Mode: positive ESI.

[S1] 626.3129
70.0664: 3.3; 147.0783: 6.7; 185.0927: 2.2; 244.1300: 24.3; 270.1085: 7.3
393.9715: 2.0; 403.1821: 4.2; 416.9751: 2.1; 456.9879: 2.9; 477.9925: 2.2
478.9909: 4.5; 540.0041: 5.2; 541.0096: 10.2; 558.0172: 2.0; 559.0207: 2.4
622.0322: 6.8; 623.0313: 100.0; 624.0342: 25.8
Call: Ion formula probably C27H44N7O10+. Much of the strong signal is not assigned to this ion. Eluted at 2.8 min.

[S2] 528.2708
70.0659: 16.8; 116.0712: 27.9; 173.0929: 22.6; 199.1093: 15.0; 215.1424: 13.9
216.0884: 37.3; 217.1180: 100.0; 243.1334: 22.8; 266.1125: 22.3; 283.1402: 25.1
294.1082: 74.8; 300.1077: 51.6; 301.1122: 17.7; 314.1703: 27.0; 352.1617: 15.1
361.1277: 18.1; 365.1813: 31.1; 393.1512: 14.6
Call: Fragments with one fitting formula: 116.0712 C5H10NO2+. No formula scored well. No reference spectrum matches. Eluted at 2.9 min.

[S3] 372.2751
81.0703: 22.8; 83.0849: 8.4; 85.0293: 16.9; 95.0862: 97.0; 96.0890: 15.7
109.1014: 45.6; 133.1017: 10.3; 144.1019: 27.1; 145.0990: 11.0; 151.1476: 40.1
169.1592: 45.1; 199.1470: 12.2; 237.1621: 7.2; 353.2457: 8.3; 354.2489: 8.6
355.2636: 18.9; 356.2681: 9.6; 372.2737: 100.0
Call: Ion C20H38NO5+, likely [M+H]+ of C20H37NO5; structure open. Eluted at 5.1 min.
Annotated peaks: 81.0703: C6H9+ | 83.0849: C6H11+ | 85.0293: C4H5O2+ | 95.0862: C7H11+ | 109.1014: C8H13+ | 133.1017: C10H13+ | 144.1019: C7H14NO2+ | 151.1476: C11H19+ | 169.1592: C11H21O+ | 372.2737: precursor

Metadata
Organism: Acinonyx jubatus
Instrument: maXis
Sample metadata: material: feces; treatment: original diet (Special Beef); health: unhealthy; method: C18 positive ESI maXis
Data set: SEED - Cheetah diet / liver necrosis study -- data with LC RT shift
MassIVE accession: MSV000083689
